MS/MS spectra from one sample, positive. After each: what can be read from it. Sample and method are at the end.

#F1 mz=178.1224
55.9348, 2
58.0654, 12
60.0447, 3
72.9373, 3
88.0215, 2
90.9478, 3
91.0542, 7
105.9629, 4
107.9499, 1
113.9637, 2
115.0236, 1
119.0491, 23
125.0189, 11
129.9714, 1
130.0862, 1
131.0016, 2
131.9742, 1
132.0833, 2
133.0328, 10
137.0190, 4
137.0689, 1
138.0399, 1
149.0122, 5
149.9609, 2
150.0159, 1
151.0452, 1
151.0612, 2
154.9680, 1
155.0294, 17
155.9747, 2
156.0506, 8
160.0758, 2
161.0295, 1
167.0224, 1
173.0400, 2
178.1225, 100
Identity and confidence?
Best ion formula, uncertain: C11H16NO+. RT 2.1 min.

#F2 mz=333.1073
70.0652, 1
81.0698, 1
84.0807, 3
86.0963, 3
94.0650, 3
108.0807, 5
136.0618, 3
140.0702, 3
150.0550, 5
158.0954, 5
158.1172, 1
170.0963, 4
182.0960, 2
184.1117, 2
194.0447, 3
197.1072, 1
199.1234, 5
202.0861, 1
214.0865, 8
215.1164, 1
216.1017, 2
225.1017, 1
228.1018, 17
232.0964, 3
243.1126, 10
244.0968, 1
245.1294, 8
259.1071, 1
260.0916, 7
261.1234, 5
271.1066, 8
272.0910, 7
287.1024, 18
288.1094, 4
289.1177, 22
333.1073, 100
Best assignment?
Best ion formula, uncertain: C16H17N2O6+. RT 2.1 min.
Fragment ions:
70.0652 C4H8N+
81.0698 C6H9+
84.0807 C5H10N+
94.0650 C6H8N+
108.0807 C7H10N+
140.0702 C7H10NO2+ loss of C9H7NO4
150.0550 C8H8NO2+ loss of C8H9NO4
170.0963 C12H12N+ loss of C4H5NO6
182.0960 C13H12N+ loss of C3H5NO6
184.1117 C13H14N+ loss of C3H3NO6
194.0447 C9H8NO4+ loss of C7H9NO2
197.1072 C13H13N2+ loss of C3H4O6
199.1234 C13H15N2+ loss of C3H2O6
202.0861 C12H12NO2+ loss of C4H5NO4
214.0865 C13H12NO2+ loss of C3H5NO4
216.1017 C13H14NO2+ loss of C3H3NO4
225.1017 C14H13N2O+ loss of C2H4O5
228.1018 C14H14NO2+ loss of C2H3NO4
232.0964 C13H14NO3+ loss of C3H3NO3
243.1126 C14H15N2O2+ loss of C2H2O4
244.0968 C14H14NO3+ loss of C2H3NO3
245.1294 C14H17N2O2+ loss of C2O4
259.1071 C14H15N2O3+ loss of C2H2O3
260.0916 C14H14NO4+ loss of C2H3NO2
261.1234 C14H17N2O3+ loss of C2O3
272.0910 C15H14NO4+ loss of CH3NO2
287.1024 C15H15N2O4+ loss of CH2O2
288.1094 C15H16N2O4+•
289.1177 C15H17N2O4+ loss of CO2
333.1073 precursor

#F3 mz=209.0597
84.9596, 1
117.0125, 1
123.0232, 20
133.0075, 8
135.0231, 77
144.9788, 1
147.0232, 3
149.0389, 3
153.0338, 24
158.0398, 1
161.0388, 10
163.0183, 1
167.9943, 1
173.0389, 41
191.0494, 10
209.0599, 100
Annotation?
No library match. Formula: undetermined. Neutral losses: H2O to 191.0494, 2 H2O to 173.0389. RT 2.1 min.

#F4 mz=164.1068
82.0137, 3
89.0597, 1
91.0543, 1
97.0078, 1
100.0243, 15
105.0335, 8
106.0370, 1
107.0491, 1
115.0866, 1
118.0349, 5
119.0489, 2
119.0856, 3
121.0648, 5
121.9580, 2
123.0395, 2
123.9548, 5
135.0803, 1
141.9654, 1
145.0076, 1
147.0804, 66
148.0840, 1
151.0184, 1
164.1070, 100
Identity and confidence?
Best ion formula, uncertain: C10H14NO+. RT 2.1 min.
Fragment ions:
105.0335 C7H5O+ loss of C3H9N
119.0856 C9H11+ loss of CH3NO
121.0648 C8H9O+ loss of C2H5N
147.0804 C10H11O+ loss of NH3
164.1070 precursor

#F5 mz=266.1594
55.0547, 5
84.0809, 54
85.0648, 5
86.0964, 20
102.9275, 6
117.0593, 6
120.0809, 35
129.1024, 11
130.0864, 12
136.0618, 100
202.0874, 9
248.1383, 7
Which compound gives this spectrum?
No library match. Ranked ion formulas (unconfirmed): C12H20N5O2+ (score 0.13, explains 74%). Neutral losses: C6H12O6 to 86.0964. By mass alone: 136.0618 C5H6N5+, 130.0864 C6H12NO2+, 129.1024 C6H13N2O+, 120.0809 C8H10N+, 86.0964 C5H12N+, 85.0648 C5H9O+, 84.0809 C5H10N+. Often a marker: 136.0618 (protonated adenine), 120.0809 (phenylalanine immonium), 86.0964 (leucine or isoleucine immonium); isomers are possible. RT 2.1 min.

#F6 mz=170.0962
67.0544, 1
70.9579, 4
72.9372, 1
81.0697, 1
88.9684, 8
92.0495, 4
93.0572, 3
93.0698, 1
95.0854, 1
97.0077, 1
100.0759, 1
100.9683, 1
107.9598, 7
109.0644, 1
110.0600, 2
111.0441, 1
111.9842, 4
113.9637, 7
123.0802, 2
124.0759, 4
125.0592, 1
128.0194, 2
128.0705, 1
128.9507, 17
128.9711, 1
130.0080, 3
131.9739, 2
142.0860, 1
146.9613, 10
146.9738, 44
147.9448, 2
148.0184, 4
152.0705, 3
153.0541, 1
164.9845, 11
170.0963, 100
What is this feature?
Best ion formula, uncertain: C12H12N+. RT 2.2 min.

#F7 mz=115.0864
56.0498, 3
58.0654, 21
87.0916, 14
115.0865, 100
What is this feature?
[M+H]+ of C5H10N2O; best candidate, uncertain: 1,3-Dimethyl-2-imidazolidinone, CN1CCN(C)C1=O. RT 2.2 min.
Fragment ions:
56.0498 C3H6N+ loss of C2H5NO
58.0654 C3H8N+ loss of C2H3NO
87.0916 C4H11N2+ loss of CO
115.0865 precursor
Structure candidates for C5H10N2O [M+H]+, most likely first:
0.68 1,3-Dimethyl-2-imidazolidinone, CN1CCN(C)C1=O
0.07 1-methylpiperazin-2-one, CN1CCNCC1=O
0.25 something else

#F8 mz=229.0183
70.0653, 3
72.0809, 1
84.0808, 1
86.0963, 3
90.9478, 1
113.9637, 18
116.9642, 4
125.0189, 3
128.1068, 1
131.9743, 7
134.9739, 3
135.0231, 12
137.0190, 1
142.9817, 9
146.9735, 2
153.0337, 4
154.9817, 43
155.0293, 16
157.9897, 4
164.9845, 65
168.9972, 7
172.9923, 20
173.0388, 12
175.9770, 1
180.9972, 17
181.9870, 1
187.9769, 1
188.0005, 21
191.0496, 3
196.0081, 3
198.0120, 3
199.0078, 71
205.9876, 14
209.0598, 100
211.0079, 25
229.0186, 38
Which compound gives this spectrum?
Probably not a sample metabolite as such: iron adduct ion, FeC5H17O4S+. A better scan would help confirm this. RT 2.2 min.

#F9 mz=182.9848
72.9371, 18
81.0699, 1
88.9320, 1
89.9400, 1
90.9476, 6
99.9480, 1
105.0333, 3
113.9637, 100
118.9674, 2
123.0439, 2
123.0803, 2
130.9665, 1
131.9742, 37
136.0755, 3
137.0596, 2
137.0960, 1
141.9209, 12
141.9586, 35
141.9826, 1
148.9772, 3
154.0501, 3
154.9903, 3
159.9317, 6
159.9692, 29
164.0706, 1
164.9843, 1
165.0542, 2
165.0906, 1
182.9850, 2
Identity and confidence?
Reads as inorganic or metal-containing ion. RT 2.2 min.

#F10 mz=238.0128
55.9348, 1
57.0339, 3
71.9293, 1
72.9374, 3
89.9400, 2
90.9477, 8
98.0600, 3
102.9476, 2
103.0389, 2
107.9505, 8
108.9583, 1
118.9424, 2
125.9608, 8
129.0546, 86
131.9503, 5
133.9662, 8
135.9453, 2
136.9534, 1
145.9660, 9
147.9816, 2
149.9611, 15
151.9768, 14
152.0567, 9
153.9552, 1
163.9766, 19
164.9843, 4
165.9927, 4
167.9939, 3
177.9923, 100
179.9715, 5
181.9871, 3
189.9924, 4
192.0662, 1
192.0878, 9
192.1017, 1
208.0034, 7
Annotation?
Reads as inorganic or metal-containing ion. RT 2.2 min.

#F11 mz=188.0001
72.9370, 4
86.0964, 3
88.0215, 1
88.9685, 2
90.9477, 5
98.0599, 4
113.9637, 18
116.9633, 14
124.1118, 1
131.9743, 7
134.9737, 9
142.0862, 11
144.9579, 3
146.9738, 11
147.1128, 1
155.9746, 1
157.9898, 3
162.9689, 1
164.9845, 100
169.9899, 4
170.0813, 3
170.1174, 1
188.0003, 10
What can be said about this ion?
Reads as inorganic or metal-containing ion. RT 2.2 min.

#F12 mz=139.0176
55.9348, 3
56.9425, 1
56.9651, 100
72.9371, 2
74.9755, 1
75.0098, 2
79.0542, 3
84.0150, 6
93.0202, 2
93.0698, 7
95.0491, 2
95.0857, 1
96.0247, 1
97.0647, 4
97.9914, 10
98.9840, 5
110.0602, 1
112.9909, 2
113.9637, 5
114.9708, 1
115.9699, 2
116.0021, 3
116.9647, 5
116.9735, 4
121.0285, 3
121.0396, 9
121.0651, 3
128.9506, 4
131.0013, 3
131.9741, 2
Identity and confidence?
Probably not a sample metabolite as such: calcium adduct ion, CaC4H7N2O+. RT 2.2 min.

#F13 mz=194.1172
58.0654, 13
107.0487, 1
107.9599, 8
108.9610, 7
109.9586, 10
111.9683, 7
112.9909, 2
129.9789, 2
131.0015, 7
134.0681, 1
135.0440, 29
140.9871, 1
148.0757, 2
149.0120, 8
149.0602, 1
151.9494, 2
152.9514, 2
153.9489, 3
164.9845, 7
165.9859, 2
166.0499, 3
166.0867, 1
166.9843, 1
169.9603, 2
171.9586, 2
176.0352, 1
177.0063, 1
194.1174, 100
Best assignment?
Best ion formula, uncertain: C11H16NO2+. RT 2.2 min.

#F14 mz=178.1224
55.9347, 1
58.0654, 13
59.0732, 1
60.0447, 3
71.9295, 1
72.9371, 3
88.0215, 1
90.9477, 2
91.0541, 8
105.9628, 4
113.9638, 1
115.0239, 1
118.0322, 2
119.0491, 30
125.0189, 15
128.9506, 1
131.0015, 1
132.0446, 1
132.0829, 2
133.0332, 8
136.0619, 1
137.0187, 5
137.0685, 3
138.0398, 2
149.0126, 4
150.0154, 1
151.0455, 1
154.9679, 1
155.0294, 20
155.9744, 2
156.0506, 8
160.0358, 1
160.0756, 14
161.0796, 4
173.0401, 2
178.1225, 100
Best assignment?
Best ion formula, uncertain: C11H16NO+. RT 2.2 min.

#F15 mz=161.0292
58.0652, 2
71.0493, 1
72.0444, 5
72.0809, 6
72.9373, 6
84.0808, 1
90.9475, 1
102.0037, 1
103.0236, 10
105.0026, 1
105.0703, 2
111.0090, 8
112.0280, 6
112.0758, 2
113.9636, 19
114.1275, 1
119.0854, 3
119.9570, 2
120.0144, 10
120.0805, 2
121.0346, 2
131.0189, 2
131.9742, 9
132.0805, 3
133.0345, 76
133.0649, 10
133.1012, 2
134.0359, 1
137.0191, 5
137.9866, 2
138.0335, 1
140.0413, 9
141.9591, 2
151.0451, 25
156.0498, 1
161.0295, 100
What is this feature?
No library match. Formula: undetermined. Neutral losses: CO to 133.0345. RT 2.2 min.

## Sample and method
Sample origin: Gorilla gorilla
MS platform: Q Exactive
Study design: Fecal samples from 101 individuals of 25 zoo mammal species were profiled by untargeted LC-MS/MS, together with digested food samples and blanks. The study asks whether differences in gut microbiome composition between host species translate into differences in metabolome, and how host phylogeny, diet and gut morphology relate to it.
Extract: 50% methanol
Material: feces
Method: LC-MS/MS, Q Exactive, DDA
Study: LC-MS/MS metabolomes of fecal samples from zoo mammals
